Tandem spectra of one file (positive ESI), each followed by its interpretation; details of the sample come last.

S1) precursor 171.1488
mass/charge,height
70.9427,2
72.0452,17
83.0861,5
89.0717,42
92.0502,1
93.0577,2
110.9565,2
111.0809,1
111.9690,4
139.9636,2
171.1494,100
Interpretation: Tentatively 3-Cyclohexyl-1,1-dimethylurea, CN(C)C(=O)NC1CCCCC1 (C9H18N2O, [M+H]+). RT 16.5 min. CE 30.
Assigned peaks: 171.1494 = C9H19N2O+ precursor; 89.0717 = C3H9N2O+ (loss of C6H10); 83.0861 = C6H11+ (loss of C3H8N2O); 72.0452 = C3H6NO+ (loss of C6H13N)
Candidates for C9H18N2O [M+H]+, with the chance of each: 3-Cyclohexyl-1,1-dimethylurea, CN(C)C(=O)NC1CCCCC1, p=65%; other, p=35%

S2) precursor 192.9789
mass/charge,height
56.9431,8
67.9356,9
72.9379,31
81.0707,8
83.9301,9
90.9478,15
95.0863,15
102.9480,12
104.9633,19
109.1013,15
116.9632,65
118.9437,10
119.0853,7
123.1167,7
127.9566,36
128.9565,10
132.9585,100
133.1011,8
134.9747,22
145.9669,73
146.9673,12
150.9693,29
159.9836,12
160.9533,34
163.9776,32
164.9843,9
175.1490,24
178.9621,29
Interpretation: Likely inorganic or metal-containing ion. RT 16.5 min. CE 30.

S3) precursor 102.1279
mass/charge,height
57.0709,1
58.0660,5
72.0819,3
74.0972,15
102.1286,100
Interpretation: [M+H]+ of C6H15N, probably Triethylamine, CCN(CC)CC. Class: Organonitrogen compounds. RT 16.5 min. CE 30.
Assigned peaks: 102.1286 = C6H16N+ precursor; 74.0972 = C4H12N+ (loss of C2H4); 72.0819 = C4H10N+ (loss of C2H6); 58.0660 = C3H8N+ (loss of C3H8)
Candidates for C6H15N [M+H]+, with the chance of each: Triethylamine, CCN(CC)CC, p=78%; other, p=22%

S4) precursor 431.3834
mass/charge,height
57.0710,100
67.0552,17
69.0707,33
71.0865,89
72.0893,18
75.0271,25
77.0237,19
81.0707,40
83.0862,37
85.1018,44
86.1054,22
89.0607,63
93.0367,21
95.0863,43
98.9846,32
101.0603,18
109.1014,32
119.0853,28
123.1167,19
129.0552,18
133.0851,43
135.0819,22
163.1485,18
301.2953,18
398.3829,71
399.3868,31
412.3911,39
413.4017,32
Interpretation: Ion formula probably C24H51N2O4+. This spectrum alone may not be enough to confirm it. RT 16.5 min. CE 30.
Assigned peaks: 163.1485 = C12H19+; 135.0819 = C9H11O+; 129.0552 = C6H9O3+; 123.1167 = C9H15+; 119.0853 = C9H11+; 109.1014 = C8H13+; 101.0603 = C5H9O2+; 95.0863 = C7H11+; 85.1018 = C6H13+; 83.0862 = C6H11+; 81.0707 = C6H9+; 77.0237 = C2H5O3+; 71.0865 = C5H11+; 69.0707 = C5H9+; 67.0552 = C5H7+; 57.0710 = C4H9+

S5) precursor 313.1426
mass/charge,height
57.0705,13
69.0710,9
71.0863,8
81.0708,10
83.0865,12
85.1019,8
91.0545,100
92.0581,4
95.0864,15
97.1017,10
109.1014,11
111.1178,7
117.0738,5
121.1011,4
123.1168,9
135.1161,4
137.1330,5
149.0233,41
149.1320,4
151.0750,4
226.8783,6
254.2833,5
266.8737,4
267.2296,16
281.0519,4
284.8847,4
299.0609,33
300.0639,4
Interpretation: Likely Benzyl butyl phthalate, CCCCOC(=O)c1ccccc1C(=O)OCc1ccccc1 or a close isomer (C19H20O4, [M+H]+). Class: Benzene and substituted derivatives. RT 16.5 min. CE 30.
Assigned peaks: 149.1320 = C11H17+ (loss of C8H4O4); 149.0233 = C8H5O3+ (loss of C11H16O); 123.1168 = C9H15+ (loss of C10H6O4); 111.1178 = C8H15+; 109.1014 = C8H13+; 97.1017 = C7H13+; 95.0864 = C7H11+; 91.0545 = C7H7+; 85.1019 = C6H13+; 83.0865 = C6H11+; 81.0708 = C6H9+; 71.0863 = C5H11+; 69.0710 = C5H9+; 57.0705 = C4H9+
Candidates for C19H20O4 [M+H]+, with the chance of each: Benzyl butyl phthalate, CCCCOC(=O)c1ccccc1C(=O)OCc1ccccc1, p=78%; 1-O-benzyl 2-O-(2-methylpropyl) benzene-1,2-dicarboxylate, CC(C)COC(=O)c1ccccc1C(=O)OCc1ccccc1, p=4%; other, p=18%

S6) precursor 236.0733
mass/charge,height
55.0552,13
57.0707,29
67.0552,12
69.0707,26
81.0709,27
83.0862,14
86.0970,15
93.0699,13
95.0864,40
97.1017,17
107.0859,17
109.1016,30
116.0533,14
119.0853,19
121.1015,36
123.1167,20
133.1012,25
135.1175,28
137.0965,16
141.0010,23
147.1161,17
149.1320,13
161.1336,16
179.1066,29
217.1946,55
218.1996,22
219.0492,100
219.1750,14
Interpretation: Ion formula probably C12H14NO2S+. RT 16.5 min. CE 30.

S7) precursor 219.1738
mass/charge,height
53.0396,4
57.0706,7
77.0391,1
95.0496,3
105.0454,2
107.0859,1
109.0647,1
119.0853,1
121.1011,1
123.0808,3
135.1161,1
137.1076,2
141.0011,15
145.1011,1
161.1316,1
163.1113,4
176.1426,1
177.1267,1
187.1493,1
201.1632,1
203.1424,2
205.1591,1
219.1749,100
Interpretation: Ion formula probably C15H23O+. RT 16.5 min. CE 30.

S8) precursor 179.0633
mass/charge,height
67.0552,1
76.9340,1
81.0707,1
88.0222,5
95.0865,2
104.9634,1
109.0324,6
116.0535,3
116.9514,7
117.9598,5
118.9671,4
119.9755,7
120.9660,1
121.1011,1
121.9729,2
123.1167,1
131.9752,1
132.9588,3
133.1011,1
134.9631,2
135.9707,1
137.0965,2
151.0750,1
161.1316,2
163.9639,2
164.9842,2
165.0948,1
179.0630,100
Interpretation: Unassigned. RT 16.5 min. CE 30.

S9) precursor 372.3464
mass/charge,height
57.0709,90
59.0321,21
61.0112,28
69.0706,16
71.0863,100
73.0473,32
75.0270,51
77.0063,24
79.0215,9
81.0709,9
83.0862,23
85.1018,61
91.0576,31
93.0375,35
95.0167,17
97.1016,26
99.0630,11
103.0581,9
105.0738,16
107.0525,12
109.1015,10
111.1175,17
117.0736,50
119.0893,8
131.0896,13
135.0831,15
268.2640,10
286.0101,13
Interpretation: Ion formula probably C22H46NO3+. This spectrum alone may not be enough to confirm it. Some main peaks are unassigned, so the spectrum may be mixed. RT 16.5 min. CE 30.

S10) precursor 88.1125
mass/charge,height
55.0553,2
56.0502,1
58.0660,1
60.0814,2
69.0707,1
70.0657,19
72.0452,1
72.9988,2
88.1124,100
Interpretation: Losses from the precursor: C2H4 to 60.0814. By mass alone: 60.0814 C3H10N+. RT 16.5 min. CE 30.

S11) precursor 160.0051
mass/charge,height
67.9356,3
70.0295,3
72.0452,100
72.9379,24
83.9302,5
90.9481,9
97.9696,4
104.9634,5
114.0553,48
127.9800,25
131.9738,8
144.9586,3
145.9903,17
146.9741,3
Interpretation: Likely inorganic or metal-containing ion. RT 16.6 min. CE 30.

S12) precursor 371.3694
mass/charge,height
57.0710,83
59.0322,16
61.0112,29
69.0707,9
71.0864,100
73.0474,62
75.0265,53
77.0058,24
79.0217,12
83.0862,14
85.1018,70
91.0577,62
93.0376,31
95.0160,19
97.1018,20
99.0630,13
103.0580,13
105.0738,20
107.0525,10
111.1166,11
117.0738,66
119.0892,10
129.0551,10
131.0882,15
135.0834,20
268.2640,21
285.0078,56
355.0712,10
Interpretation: By mass alone: 129.0551 C6H9O3+, 97.1018 C7H13+, 85.1018 C6H13+, 83.0862 C6H11+. RT 16.6 min. CE 30.

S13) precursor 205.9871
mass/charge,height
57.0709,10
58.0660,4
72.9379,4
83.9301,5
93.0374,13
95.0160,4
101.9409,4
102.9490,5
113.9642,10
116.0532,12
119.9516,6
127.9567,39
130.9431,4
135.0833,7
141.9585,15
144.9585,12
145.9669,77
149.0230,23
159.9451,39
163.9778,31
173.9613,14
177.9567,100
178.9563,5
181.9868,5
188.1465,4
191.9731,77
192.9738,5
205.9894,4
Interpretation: Likely inorganic or metal-containing ion. RT 16.6 min. CE 30.

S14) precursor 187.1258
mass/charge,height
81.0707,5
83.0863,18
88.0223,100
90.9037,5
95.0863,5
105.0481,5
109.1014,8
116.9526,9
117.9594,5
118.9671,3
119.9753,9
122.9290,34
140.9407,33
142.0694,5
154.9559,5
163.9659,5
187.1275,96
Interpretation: Tentatively 3-cyclohexyl-1,1-dimethylthiourea, CN(C)C(=S)NC1CCCCC1 (C9H18N2S, [M+H]+). RT 16.6 min. CE 30.
Assigned peaks: 187.1275 = C9H19N2S+ precursor; 142.0694 = C7H12NS+ (loss of C2H7N); 109.1014 = C8H13+ (loss of CH6N2S); 105.0481 = C3H9N2S+ (loss of C6H10); 95.0863 = C7H11+ (loss of C2H8N2S); 88.0223 = C3H6NS+ (loss of C6H13N); 83.0863 = C6H11+ (loss of C3H8N2S); 81.0707 = C6H9+ (loss of C3H10N2S)
Candidates for C9H18N2S [M+H]+, with the chance of each: 3-cyclohexyl-1,1-dimethylthiourea, CN(C)C(=S)NC1CCCCC1, p=62%; other, p=38%

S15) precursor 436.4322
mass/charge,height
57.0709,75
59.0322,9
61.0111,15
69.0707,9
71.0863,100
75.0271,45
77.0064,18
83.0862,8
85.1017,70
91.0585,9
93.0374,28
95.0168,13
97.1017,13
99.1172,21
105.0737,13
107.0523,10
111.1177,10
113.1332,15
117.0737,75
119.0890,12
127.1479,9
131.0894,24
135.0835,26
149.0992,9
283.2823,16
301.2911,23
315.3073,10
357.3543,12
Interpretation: By mass alone: 113.1332 C8H17+, 111.1177 C8H15+, 99.1172 C7H15+, 97.1017 C7H13+, 85.1017 C6H13+, 83.0862 C6H11+, 71.0863 C5H11+. RT 16.6 min. CE 30.

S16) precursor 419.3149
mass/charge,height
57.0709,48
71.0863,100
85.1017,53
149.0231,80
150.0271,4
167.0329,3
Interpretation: By mass alone: 85.1017 C6H13+, 71.0863 C5H11+. RT 16.6 min. CE 30.

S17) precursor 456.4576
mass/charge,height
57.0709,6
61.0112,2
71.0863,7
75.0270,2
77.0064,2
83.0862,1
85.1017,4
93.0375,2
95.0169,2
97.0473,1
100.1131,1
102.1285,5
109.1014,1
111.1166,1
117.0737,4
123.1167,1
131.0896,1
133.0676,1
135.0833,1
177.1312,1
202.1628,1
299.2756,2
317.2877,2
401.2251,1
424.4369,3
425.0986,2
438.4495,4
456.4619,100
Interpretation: Losses from the precursor: H2O to 438.4495. By mass alone: 109.1014 C8H13+, 102.1285 C6H16N+, 85.1017 C6H13+, 83.0862 C6H11+. RT 16.6 min. CE 30.

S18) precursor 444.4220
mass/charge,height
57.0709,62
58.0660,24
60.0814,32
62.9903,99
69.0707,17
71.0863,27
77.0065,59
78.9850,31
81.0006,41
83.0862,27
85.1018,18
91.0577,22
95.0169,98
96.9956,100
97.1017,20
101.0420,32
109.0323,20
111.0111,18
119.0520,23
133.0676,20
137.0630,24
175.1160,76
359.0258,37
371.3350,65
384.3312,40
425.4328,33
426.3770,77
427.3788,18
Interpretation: By mass alone: 97.1017 C7H13+, 85.1018 C6H13+, 83.0862 C6H11+, 60.0814 C3H10N+. RT 16.6 min. CE 30.

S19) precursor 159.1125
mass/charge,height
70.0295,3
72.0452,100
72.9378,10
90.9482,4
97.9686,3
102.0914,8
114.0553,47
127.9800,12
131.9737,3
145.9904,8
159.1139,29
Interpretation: Tentatively N,N-dimethylmorpholine-4-carboxamide, CN(C)C(=O)N1CCOCC1 (C7H14N2O2, [M+H]+). RT 16.6 min. CE 30.
Assigned peaks: 159.1139 = C7H15N2O2+ precursor; 114.0553 = C5H8NO2+ (loss of C2H7N); 102.0914 = C5H12NO+ (loss of C2H3NO); 72.0452 = C3H6NO+ (loss of C4H9NO)
Candidates for C7H14N2O2 [M+H]+, with the chance of each: N,N-dimethylmorpholine-4-carboxamide, CN(C)C(=O)N1CCOCC1, p=55%; other, p=45%

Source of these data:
Organism or sample type: Homo sapiens
MS platform: Agilent 6545 QTOF
Extract: 80% methanol
Genotype: control (empty vector)
Material: breast cancer cells
Strain: MDA-MB-231
Sample: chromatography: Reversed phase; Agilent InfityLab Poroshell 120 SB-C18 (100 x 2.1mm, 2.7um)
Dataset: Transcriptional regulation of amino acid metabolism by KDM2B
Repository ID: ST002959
